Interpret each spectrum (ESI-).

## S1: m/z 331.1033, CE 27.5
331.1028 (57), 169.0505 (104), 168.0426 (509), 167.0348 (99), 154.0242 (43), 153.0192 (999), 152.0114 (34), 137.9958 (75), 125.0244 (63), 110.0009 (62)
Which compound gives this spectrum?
[M-H]- of C14H20O9; a weak lead is Koaburaside, COc1cc(OC2OC(CO)C(O)C(O)C2O)cc(OC)c1O or something close to it. Class: Organooxygen compounds.
Annotated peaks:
m/z 125.0244 C6H5O3-
m/z 153.0192 C7H5O4-
m/z 167.0348 C8H7O4-
m/z 168.0426 C8H8O4-•
m/z 169.0505 C8H9O4-
m/z 331.1028 C14H19O9- precursor
Candidates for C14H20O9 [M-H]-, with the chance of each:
Koaburaside, COc1cc(OC2OC(CO)C(O)C(O)C2O)cc(OC)c1O, p=0.41
Leonuriside A, COc1cc(O)cc(OC)c1OC1OC(CO)C(O)C(O)C1O, p=0.07
something else, p=0.52

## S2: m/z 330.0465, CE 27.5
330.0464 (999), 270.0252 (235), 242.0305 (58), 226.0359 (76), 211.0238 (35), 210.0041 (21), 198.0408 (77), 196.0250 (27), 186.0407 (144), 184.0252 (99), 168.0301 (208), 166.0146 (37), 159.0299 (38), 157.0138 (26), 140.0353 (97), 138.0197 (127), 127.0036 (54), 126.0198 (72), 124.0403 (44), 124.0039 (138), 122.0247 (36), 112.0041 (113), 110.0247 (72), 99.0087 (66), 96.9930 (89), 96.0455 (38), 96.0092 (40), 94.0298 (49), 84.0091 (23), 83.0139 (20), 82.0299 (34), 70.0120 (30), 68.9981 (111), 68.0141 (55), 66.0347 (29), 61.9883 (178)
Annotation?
Mass differences fit C2H4O2 to 270.0252. Tentative formulas, best first: C12H12NO10- 0.89. If C12H12NO10-: assigned ions: 270.0252 C10H8NO8-, 242.0305 C9H8NO7-, 226.0359 C9H8NO6-, 198.0408 C8H8NO5-, 196.0250 C8H6NO5-, 186.0407 C7H8NO5-, 184.0252 C7H6NO5-, 168.0301 C7H6NO4-, 166.0146 C7H4NO4-, 159.0299 C6H7O5-, 157.0138 C6H5O5-, 140.0353 C6H6NO3-, 138.0197 C6H4NO3-, 127.0036 C5H3O4-, 126.0198 C5H4NO3-, 124.0403 C6H6NO2-, 122.0247 C6H4NO2-, 112.0041 C4H2NO3-, 110.0247 C5H4NO2-, 99.0087 C4H3O3-, 96.9930 C4HO3-, 96.0455 C5H6NO-, 96.0092 C4H2NO2-, 94.0298 C5H4NO-, 84.0091 C3H2NO2-, 83.0139 C4H3O2-, 82.0299 C4H4NO-, 68.9981 C3HO2-, 68.0141 C3H2NO-, 66.0347 C4H4N-.

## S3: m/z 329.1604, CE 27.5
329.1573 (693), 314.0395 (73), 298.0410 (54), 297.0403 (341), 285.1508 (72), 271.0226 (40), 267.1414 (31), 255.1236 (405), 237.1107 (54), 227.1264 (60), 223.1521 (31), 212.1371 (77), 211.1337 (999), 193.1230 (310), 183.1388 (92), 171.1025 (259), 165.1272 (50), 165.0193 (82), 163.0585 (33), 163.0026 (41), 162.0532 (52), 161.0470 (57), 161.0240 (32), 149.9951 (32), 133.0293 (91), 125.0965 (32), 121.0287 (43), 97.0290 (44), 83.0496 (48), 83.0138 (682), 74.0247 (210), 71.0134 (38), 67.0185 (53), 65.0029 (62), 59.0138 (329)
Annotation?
Tentative formulas, best first: C16H25O7- 0.89. Top candidate: [M-H]- of C16H26O7. If C16H25O7-: fragments: 255.1236 C13H19O5-, 211.1337 C12H19O3-, 193.1230 C12H17O2-, 183.1388 C11H19O2-, 171.1025 C9H15O3-, 165.0193 C8H5O4-, 133.0293 C8H5O2-, 121.0287 C7H5O2-, 97.0290 C5H5O2-, 83.0496 C5H7O-, 83.0138 C4H3O2-, 67.0185 C4H3O-, 65.0029 C4HO-, 59.0138 C2H3O2-.

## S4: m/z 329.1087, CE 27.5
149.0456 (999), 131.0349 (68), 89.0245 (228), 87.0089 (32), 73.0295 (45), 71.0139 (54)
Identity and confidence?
Mass differences fit C6H12O6 to 149.0456. Fragments with one fitting formula: 89.0245 C3H5O3-, 71.0139 C3H3O2-.

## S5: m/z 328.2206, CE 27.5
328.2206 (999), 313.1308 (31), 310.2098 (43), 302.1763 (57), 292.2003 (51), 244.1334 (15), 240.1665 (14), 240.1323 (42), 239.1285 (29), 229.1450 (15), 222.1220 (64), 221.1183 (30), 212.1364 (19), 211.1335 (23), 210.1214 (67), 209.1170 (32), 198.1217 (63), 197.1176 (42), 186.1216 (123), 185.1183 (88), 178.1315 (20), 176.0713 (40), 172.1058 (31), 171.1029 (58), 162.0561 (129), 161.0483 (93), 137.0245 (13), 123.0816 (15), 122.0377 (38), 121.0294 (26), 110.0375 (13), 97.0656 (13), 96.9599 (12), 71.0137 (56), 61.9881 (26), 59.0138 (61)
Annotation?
Mass differences fit H2O to 310.2098, 2 H2O to 292.2003. Fragments with one fitting formula: 123.0816 C8H11O-, 71.0137 C3H3O2-, 59.0138 C2H3O2-.

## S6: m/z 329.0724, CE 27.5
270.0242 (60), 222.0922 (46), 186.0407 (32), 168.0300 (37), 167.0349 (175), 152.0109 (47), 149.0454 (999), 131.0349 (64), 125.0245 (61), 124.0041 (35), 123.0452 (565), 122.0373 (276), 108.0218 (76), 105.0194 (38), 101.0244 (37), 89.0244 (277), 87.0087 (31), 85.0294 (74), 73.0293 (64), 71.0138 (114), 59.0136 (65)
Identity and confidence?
Fragments with one fitting formula: 125.0245 C6H5O3-, 123.0452 C7H7O2-, 89.0244 C3H5O3-, 85.0294 C4H5O2-, 73.0293 C3H5O2-, 71.0138 C3H3O2-, 59.0136 C2H3O2-.

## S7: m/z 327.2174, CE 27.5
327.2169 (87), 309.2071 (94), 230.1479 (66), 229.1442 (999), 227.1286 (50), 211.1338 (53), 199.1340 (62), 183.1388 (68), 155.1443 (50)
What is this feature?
Ion C18H31O5-, likely [M-H]- of C18H32O5; structure open. Class: Fatty Acyls.
Annotated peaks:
m/z 155.1443 C10H19O-
m/z 183.1388 C11H19O2-
m/z 199.1340 C11H19O3-
m/z 211.1338 C12H19O3-
m/z 227.1286 C12H19O4-
m/z 229.1442 C12H21O4- (C6H10O lost)
m/z 309.2071 C18H29O4- (H2O lost)
m/z 327.2169 C18H31O5- precursor

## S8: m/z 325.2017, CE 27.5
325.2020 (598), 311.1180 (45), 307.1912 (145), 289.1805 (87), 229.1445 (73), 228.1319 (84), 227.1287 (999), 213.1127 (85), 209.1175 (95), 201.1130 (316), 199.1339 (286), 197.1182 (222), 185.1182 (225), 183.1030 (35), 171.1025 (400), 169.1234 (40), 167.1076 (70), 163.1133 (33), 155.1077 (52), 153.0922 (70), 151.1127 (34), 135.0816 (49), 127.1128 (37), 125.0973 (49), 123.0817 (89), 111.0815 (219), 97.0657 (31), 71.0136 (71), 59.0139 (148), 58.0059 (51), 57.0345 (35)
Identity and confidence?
Tentatively the lipid FA 18:3;O3 (C18H30O5, [M-H]-).
Annotated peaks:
m/z 59.0139 C2H3O2-
m/z 71.0136 C3H3O2-
m/z 111.0815 C7H11O-
m/z 123.0817 C8H11O-
m/z 125.0973 C8H13O-
m/z 135.0816 C9H11O-
m/z 153.0922 C9H13O2-
m/z 155.1077 C9H15O2-
m/z 167.1076 C10H15O2-
m/z 169.1234 C10H17O2-
m/z 171.1025 C9H15O3-
m/z 185.1182 C10H17O3-
m/z 197.1182 C11H17O3-
m/z 199.1339 C11H19O3-
m/z 201.1130 C10H17O4-
m/z 213.1127 C11H17O4-
m/z 227.1287 C12H19O4- (C6H10O lost)
m/z 229.1445 C12H21O4- (C6H8O lost)
m/z 289.1805 C18H25O3- (2 H2O lost)
m/z 307.1912 C18H27O4- (H2O lost)
m/z 325.2020 C18H29O5- precursor

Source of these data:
Study organism: Erythrina variegata
Mass spectrometer: Q Exactive
Project: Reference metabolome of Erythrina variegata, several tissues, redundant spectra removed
